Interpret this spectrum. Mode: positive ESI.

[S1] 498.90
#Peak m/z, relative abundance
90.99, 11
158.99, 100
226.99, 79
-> Reads as inorganic or metal-containing ion. This scan alone may not settle the call. (p = 0.57). RT 757 s.

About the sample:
Source given for the study: Scleractinia
Mass spectrometer: maXis
Preparation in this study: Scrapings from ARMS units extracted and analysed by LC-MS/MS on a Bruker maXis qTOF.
Run details: method: maXis qTOF LC-MS; setting: coral reef with pH gradient, Papua New Guinea; material: ARMS unit scrapings
Data set: Papua New Guinea pH gradient ARMS
